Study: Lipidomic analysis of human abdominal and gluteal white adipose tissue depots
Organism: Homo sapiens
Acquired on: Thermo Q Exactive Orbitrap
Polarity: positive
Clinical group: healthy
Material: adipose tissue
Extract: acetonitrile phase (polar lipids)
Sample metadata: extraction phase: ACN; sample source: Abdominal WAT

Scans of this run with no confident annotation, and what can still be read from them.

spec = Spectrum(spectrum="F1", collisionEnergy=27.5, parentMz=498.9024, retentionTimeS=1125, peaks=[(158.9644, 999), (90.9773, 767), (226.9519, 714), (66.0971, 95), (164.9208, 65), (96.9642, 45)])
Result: Reads as salt cluster ion (C7H3O10F6Na6+).

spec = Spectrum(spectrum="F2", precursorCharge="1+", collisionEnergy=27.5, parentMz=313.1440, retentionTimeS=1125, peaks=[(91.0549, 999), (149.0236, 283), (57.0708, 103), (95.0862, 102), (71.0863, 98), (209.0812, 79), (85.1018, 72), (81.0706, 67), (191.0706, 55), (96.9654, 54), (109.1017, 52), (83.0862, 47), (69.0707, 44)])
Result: Likely Benzyl butyl phthalate, CCCCOC(=O)c1ccccc1C(=O)OCc1ccccc1 or a close isomer (C19H20O4, [M+H]+). Class: Benzene and substituted derivatives. The spectrum may be mixed.
Peak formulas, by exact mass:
  57.0708 C4H9+
  69.0707 C5H9+
  71.0863 C5H11+
  81.0706 C6H9+
  83.0862 C6H11+
  85.1018 C6H13+
  91.0549 C7H7+
  95.0862 C7H11+
  109.1017 C8H13+
  149.0236 C8H5O3+
  191.0706 C11H11O3+
  209.0812 C11H13O4+
Chance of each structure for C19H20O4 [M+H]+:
  Benzyl butyl phthalate, CCCCOC(=O)c1ccccc1C(=O)OCc1ccccc1, p=88%
  other, p=12%

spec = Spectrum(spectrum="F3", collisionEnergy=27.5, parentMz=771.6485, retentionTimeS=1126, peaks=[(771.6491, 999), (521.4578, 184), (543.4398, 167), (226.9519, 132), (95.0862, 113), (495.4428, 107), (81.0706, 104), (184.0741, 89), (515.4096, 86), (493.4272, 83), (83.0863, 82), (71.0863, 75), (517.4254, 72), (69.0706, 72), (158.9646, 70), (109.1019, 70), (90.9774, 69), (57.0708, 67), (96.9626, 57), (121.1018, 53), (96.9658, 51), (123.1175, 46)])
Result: By mass alone: 123.1175 C9H15+, 121.1018 C9H13+, 109.1019 C8H13+, 95.0862 C7H11+, 83.0863 C6H11+, 81.0706 C6H9+, 69.0706 C5H9+.
